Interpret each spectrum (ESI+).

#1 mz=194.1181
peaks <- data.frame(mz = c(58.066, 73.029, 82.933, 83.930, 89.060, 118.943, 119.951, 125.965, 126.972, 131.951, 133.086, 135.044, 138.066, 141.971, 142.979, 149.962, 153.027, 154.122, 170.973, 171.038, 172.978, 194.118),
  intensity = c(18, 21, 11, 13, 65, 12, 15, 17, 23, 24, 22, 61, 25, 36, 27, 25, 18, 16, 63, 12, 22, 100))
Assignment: Ion formula probably C11H16NO2+. A better scan would help confirm this. Much of the strong signal is not assigned to this ion. Elutes at 6 s.

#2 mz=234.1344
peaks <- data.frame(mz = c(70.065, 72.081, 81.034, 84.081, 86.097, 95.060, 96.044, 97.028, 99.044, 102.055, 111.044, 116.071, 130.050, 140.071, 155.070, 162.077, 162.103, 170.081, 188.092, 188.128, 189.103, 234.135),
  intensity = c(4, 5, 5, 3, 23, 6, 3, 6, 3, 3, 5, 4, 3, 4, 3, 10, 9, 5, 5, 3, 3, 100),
  assignment = c("C4H8N+", "C4H10N+", "C5H5O+", "C5H10N+", "C5H12N+", NA, "C5H6NO+", "C5H5O2+", "C5H7O2+", "C4H8NO2+", "C6H7O2+", "C5H10NO2+", "C5H8NO3+", "C7H10NO2+ loss of C3H10O3", "C8H11O3+ loss of C2H9NO2", NA, NA, "C8H12NO3+ loss of C2H8O2", "C8H14NO4+ loss of C2H6O", "C9H18NO3+ loss of CH2O2", NA, "precursor"))
Assignment: Ion formula probably C10H20NO5+. A better scan would help confirm this. Elutes at 23 s.

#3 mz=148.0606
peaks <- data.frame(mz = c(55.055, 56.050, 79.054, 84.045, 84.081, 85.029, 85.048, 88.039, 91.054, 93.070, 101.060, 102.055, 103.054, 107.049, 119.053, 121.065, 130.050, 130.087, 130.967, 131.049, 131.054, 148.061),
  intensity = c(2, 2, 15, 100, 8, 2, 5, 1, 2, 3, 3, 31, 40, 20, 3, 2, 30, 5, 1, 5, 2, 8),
  assignment = c(NA, NA, NA, "C4H6NO+ loss of CH2O2 + H2O", NA, NA, NA, NA, NA, NA, NA, "C4H8NO2+ loss of CH2O2", NA, NA, NA, NA, "C5H8NO3+ loss of H2O", NA, NA, NA, NA, "precursor"))
Assignment: [M+H]+ of C5H9NO4; probably glutamic acid, NC(CCC(=O)O)C(=O)O or a near isomer. Class: Carboxylic acids and derivatives. Elutes at 30 s.
Structure candidates for C5H9NO4 [M+H]+, most likely first: glutamic acid, NC(CCC(=O)O)C(=O)O, p=0.47; not listed, p=0.53

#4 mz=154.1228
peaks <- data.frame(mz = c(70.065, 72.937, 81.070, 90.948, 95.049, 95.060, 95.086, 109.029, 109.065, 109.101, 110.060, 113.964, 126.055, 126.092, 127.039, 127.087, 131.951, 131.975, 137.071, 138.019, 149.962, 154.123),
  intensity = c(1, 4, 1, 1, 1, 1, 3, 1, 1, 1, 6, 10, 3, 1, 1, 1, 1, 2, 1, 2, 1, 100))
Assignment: Ion formula probably C9H16NO+. Elutes at 37 s.

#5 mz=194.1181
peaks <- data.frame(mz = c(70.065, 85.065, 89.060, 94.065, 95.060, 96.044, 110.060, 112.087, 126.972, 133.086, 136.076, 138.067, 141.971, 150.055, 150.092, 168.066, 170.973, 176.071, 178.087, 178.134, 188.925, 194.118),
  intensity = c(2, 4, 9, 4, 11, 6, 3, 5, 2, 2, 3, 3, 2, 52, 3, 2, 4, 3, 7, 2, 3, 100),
  assignment = c("C4H8N+", "C5H9O+", NA, "C6H8N+", NA, "C5H6NO+ loss of C6H10O", "C6H8NO+ loss of C5H8O", NA, NA, NA, "C8H10NO+ loss of C3H6O", NA, NA, "C8H8NO2+ loss of C3H8", "C9H12NO+ loss of C2H4O", NA, NA, NA, "C10H12NO2+ loss of CH4", NA, NA, "precursor"))
Assignment: Ion formula probably C11H16NO2+. A better scan would help confirm this. Elutes at 38 s.
Structure candidates for C11H15NO2 [M+H]+, most likely first: 4-(Diethylamino)benzoic acid, CCN(CC)c1ccc(C(=O)O)cc1, p=0.15; not listed, p=0.85

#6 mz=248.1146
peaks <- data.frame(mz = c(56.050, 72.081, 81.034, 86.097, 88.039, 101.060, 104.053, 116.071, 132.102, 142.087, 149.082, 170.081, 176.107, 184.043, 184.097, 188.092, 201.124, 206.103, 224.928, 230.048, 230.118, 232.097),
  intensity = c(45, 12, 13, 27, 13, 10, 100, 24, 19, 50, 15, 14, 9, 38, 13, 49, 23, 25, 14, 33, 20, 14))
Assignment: [M+H]+ of C10H18N2O3S; a weak lead is Methionylproline, CSCCC(N)C(=O)N1CCCC1C(=O)O or something close to it. Class: Carboxylic acids and derivatives. What was isolated is the M+1 isotope of that ion. Elutes at 39 s.

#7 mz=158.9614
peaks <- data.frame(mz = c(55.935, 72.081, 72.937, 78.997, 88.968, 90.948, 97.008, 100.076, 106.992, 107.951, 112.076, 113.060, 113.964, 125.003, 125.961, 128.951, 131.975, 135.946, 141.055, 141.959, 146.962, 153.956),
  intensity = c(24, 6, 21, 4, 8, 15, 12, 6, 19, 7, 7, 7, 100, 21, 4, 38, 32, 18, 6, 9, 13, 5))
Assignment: Likely inorganic or metal-containing ion. Elutes at 42 s.

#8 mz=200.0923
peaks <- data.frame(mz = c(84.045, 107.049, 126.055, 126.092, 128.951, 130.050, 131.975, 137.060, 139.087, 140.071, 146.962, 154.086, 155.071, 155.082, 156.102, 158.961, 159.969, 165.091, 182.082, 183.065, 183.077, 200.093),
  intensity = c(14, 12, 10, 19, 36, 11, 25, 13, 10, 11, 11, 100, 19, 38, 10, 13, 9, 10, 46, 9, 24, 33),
  assignment = c("C4H6NO+", "C7H7O+ loss of C2H7NO3", "C6H8NO2+ loss of C3H6O2", "C7H12NO+ loss of C2H2O3", NA, "C5H8NO3+ loss of C4H6O", NA, "C8H9O2+ loss of CH5NO2", NA, "C7H10NO2+ loss of C2H4O2", NA, "C8H12NO2+ loss of CH2O2", "C8H11O3+ loss of CH3NO", NA, "C8H14NO2+ loss of CO2", NA, NA, NA, "C9H12NO3+ loss of H2O", "C9H11O4+ loss of NH3", NA, "precursor"))
Assignment: The ion is C9H14NO4+. A better scan would help confirm this. Elutes at 44 s.

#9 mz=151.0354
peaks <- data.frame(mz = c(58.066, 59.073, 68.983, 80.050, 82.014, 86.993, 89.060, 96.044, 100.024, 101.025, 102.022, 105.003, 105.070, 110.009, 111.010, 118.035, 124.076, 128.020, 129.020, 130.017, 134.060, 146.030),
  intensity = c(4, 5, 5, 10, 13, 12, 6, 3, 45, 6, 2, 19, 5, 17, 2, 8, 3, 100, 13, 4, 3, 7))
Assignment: Reads as magnesium adduct ion (MgC5H7N2O2+). Elutes at 45 s.

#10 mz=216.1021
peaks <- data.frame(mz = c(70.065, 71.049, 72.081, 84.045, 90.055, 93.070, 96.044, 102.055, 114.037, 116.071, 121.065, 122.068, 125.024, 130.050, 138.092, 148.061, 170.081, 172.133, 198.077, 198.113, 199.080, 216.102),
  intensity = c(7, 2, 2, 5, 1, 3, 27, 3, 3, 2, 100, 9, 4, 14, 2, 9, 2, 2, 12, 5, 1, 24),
  assignment = c("C4H8N+", NA, NA, "C4H6NO+", NA, NA, "C5H6NO+", NA, NA, NA, "C8H9O+ loss of C5H5NO", NA, NA, NA, NA, NA, NA, NA, NA, NA, NA, "precursor"))
Assignment: Ion formula probably C13H14NO2+. Elutes at 45 s.

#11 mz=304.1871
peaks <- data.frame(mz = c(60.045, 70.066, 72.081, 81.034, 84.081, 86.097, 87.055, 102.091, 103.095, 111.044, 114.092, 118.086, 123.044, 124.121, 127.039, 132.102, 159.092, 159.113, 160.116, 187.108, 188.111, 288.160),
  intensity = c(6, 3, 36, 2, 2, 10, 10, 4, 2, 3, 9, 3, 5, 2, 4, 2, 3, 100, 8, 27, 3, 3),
  assignment = c("C2H6NO+", NA, "C4H10N+", NA, NA, "C5H12N+", "C3H7N2O+", NA, NA, NA, "C6H12NO+", NA, "C7H7O2+", NA, "C6H7O3+", NA, NA, "C7H15N2O2+", NA, "C8H15N2O3+", NA, NA))
Assignment: [M+H]+ of C13H25N3O5; a weak lead is Ser-Val-Val, CC(C)C(NC(=O)C(NC(=O)C(N)CO)C(C)C)C(=O)O or something close to it. Elutes at 47 s.
Structure candidates for C13H25N3O5 [M+H]+, most likely first: Ser-Val-Val, CC(C)C(NC(=O)C(NC(=O)C(N)CO)C(C)C)C(=O)O, p=0.64; not listed, p=0.36

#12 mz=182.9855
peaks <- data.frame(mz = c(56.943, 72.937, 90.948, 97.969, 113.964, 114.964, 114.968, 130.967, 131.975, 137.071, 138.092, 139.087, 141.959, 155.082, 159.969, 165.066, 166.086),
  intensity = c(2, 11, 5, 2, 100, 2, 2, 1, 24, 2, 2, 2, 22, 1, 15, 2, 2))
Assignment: Likely inorganic or metal-containing ion. Elutes at 47 s.

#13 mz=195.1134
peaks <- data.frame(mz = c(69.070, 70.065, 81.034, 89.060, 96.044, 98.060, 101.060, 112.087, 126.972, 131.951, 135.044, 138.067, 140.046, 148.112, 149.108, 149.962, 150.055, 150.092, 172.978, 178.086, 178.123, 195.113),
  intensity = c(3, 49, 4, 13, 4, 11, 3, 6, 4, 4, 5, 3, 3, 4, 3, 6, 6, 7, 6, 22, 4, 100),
  assignment = c("C5H9+", "C4H8N+", "C5H5O+", NA, "C5H6NO+ loss of C5H9NO", "C5H8NO+ loss of C5H7NO", "C5H9O2+ loss of C5H6N2", NA, NA, NA, "C8H7O2+ loss of C2H8N2", NA, NA, NA, "C9H13N2+ loss of CH2O2", NA, "C8H8NO2+ loss of C2H7N", "C9H12NO+ loss of CH3NO", NA, "C10H12NO2+ loss of NH3", NA, "precursor"))
Assignment: Ion formula probably C10H15N2O2+. Elutes at 48 s.

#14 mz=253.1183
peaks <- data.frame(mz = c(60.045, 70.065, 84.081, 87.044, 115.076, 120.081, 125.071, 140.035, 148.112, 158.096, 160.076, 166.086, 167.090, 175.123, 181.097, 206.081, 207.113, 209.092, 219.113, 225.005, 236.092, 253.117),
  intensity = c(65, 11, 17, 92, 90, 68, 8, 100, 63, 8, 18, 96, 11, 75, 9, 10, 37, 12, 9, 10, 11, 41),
  assignment = c("C2H6NO+", "C4H8N+", "C5H10N+", "C4H7O2+", "C6H11O2+", "C8H10N+", "C6H9N2O+", "C6H6NO3+", "C10H14N+", "C11H12N+ loss of CH5NO4", "C10H10NO+ loss of C2H7NO3", "C9H12NO2+ loss of C3H5NO2", NA, "C11H15N2+ loss of CH2O4", "C9H13N2O2+ loss of C3H4O2", "C11H12NO3+ loss of CH5NO", "C11H15N2O2+ loss of CH2O2", "C10H13N2O3+ loss of C2H4O", NA, NA, "C12H14NO4+ loss of NH3", "precursor"))
Assignment: [M+H]+ of C12H16N2O4; probably Ser-phe, NC(CO)C(=O)NC(Cc1ccccc1)C(=O)O or a near isomer. Class: Carboxylic acids and derivatives. Elutes at 49 s.
Structure candidates for C12H16N2O4 [M+H]+, most likely first: Ser-phe, NC(CO)C(=O)NC(Cc1ccccc1)C(=O)O, p=0.46; not listed, p=0.54

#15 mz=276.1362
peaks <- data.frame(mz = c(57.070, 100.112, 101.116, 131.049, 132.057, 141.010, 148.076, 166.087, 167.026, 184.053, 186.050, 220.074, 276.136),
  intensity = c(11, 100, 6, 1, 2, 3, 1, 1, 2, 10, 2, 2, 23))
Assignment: Tentative formulas, best first: C12H23NO4P+ 0.57. Assuming C12H23NO4P+: fragments: 100.112 C6H14N+, 57.070 C4H9+. Elutes at 49 s.

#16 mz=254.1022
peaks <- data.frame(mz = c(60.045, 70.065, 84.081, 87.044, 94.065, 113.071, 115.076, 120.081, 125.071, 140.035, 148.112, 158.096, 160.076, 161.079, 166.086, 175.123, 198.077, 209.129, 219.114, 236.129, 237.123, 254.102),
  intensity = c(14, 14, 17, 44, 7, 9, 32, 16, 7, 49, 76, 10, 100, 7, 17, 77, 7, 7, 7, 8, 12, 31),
  assignment = c("C2H6NO+", "C4H8N+", "C5H10N+", "C4H7O2+", "C6H8N+", NA, "C6H11O2+", "C8H10N+", NA, "C6H6NO3+", "C10H14N+", "C11H12N+ loss of CH4O5", "C10H10NO+ loss of C2H6O4", NA, "C9H12NO2+ loss of C3H4O3", NA, "C9H12NO4+ loss of C3H4O", NA, NA, NA, NA, "precursor"))
Assignment: Likely formula C12H15NO5 ([M+H]+, ion C12H16NO5+). Elutes at 50 s.

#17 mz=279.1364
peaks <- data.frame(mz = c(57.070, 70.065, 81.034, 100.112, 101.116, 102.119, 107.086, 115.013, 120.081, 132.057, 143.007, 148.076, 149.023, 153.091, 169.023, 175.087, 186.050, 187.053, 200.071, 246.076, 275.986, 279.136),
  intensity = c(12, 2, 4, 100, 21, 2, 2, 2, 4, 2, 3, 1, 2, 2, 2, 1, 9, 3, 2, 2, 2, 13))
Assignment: Fragments with one fitting formula: 100.112 C6H14N+, 57.070 C4H9+. Elutes at 53 s.

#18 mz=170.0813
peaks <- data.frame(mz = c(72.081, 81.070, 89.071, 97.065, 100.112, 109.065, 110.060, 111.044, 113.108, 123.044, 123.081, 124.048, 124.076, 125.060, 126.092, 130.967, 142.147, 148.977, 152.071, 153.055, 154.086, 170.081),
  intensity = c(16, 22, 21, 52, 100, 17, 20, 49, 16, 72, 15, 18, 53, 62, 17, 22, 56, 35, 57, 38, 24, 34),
  assignment = c("C4H10N+ loss of C4H2O3", "C6H9+ loss of C2H3NO3", NA, "C6H9O+ loss of C2H3NO2", NA, "C7H9O+ loss of CH3NO2", "C6H8NO+ loss of C2H4O2", "C6H7O2+ loss of C2H5NO", NA, "C7H7O2+ loss of CH5NO", NA, NA, "C7H10NO+ loss of CH2O2", "C7H9O2+ loss of CH3NO", "C7H12NO+ loss of CO2", NA, NA, NA, "C8H10NO2+ loss of H2O", "C8H9O3+ loss of NH3", NA, "precursor"))
Assignment: Ion formula probably C8H12NO3+. Elutes at 55 s.

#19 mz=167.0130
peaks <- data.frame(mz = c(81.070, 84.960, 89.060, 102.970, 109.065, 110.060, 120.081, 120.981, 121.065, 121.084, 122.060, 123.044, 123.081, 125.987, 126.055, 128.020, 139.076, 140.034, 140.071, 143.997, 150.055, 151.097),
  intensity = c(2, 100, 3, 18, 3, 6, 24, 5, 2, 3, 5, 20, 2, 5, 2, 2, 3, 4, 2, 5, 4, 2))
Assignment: Reads as calcium adduct ion (CaC5H7N2O2+). Elutes at 56 s.

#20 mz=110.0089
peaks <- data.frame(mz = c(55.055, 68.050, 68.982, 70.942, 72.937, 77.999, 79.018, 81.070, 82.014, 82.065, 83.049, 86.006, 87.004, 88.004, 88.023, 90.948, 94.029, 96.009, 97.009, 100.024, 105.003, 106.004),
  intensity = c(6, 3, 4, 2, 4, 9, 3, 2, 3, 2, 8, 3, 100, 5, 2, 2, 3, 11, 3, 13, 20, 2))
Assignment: Reads as magnesium adduct ion (MgC3H4NO2+). Elutes at 56 s.

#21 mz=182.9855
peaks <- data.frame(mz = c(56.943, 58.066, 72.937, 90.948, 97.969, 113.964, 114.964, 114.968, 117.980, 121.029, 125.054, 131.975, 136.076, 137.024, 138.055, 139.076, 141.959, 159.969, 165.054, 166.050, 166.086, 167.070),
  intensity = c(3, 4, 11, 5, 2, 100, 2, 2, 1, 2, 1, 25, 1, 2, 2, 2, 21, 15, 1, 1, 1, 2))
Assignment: Likely inorganic or metal-containing ion. Elutes at 59 s.

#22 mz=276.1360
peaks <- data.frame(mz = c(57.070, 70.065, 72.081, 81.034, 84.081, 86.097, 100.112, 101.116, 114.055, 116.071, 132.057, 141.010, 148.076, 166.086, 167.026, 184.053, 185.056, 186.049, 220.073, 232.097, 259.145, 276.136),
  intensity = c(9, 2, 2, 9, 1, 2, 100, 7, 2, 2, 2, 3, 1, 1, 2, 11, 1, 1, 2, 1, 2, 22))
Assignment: Fragments with one fitting formula: 100.112 C6H14N+, 81.034 C5H5O+, 57.070 C4H9+. Tentative formulas, best first: C12H23NO4P+ 0.38. Elutes at 61 s.
